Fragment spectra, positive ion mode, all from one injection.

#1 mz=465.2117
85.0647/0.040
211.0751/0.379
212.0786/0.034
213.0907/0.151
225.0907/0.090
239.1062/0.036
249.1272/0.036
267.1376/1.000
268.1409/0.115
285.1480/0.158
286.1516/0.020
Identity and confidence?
Ion formula probably C24H33O9+. (p = 0.51). Elutes at 213 s.
Annotated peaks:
  m/z 285.1480 C18H21O3+ (C6H12O6 lost)
  m/z 267.1376 C18H19O2+ (C6H14O7 lost)
  m/z 225.0907 C15H13O2+
  m/z 213.0907 C14H13O2+
  m/z 211.0751 C14H11O2+
  m/z 85.0647 C5H9O+

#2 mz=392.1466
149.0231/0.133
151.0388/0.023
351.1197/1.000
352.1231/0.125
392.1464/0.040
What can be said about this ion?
Ion formula probably C21H23NNaO5+. (p = 0.80). Elutes at 213 s.
Annotated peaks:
  m/z 392.1464 precursor
  m/z 351.1197 C19H20NaO5+ (C2H3N lost)
  m/z 149.0231 C8H5O3+

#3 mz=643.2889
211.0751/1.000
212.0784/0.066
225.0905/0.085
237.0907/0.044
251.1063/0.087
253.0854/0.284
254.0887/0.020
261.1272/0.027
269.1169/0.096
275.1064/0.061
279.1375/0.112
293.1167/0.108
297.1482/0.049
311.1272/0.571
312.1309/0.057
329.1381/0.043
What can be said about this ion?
Ranked ion formulas (unconfirmed): C30H47N2O11S+ (score 0.25, explains 100%). Elutes at 215 s.

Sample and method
Source given for the study: built environment
Mass spectrometer: Q Exactive
Study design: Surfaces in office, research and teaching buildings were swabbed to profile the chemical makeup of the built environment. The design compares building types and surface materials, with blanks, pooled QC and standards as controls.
Method: C18 positive ESI Q Exactive Plus
Extract: 50% ethanol
Title: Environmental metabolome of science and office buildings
Keywords: built environment
